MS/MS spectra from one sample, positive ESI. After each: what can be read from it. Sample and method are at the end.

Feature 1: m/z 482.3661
strong (>30%): 157.1218 [C9H17O2+] 57.0331 [C3H5O+] 115.0748 [C6H11O2+] 99.0799 [C6H11O+]
medium (5-30%): 59.0488 [C3H7O+] 117.0905 [C6H13O2+] 81.0694 [C6H9+] 101.0955 [C6H13O+]
weak (<5%): 175.1327 [C9H19O3+] 97.0642 [C6H9O+] 215.1644
Annotation: Likely formula C24H48O8 ([M+NH4]+, ion C24H52NO8+). Likely class: Organooxygen compounds. Estimated probability 0.88. It comes off at 16.4 min.
Possible structures for C24H48O8 [M+NH4]+ (probability): 0.22 C=CCOCC(C)OCC(C)OCC(C)OCC(C)OCC(C)OCC(C)OCC(C)O (in silico); 0.78 other

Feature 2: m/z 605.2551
strong (>30%): 149.0229 [C8H5O3+] 193.0490 [C10H9O4+] 385.0905 [C20H17O8+] 279.1219 [C15H19O5+] 309.0961 [C15H17O7+] 217.0852 [C13H13O3+] 117.0542 [C5H9O3+] 341.0646 [C18H13O7+] 471.1631 [C25H27O9+] 427.1362 [C23H23O8+]
medium (5-30%): 323.1476 [C17H23O6+] 255.0472 207.0644 [C11H11O4+] 351.1441 163.0387 [C9H7O3+] 605.2517 [C31H41O12+ (precursor)] 529.2042 [C28H33O10+] 255.0843 189.0546 [C11H9O3+] 403.1003 [C20H19O9+] 199.0747 [C13H11O2+] 283.0805 [C13H15O7+]
Annotation: Likely formula C31H40O12 ([M+H]+, ion C31H41O12+). Estimated probability 0.81. It comes off at 16.4 min.

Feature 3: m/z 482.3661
strong (>30%): 157.1219 [C9H17O2+] 57.0331 [C3H5O+] 115.0749 [C6H11O2+] 99.0800 [C6H11O+]
medium (5-30%): 117.0905 [C6H13O2+] 59.0488 [C3H7O+] 81.0695 [C6H9+] 101.0957 [C6H13O+] 175.1326 [C9H19O3+]
weak (<5%): 215.1639 97.0642
Annotation: Likely formula C24H48O8 ([M+NH4]+, ion C24H52NO8+). Likely class: Organooxygen compounds. Estimated probability 0.88. It comes off at 16.4 min.
Possible structures for C24H48O8 [M+NH4]+ (probability): 0.22 C=CCOCC(C)OCC(C)OCC(C)OCC(C)OCC(C)OCC(C)OCC(C)O (in silico); 0.78 other

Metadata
Source given for the study: environmental samples
Instrument: LTQ Orbitrap Elite
Extract: solid phase extraction, PPL 200 mg
Material: bulk seawater dissolved organic matter
Project: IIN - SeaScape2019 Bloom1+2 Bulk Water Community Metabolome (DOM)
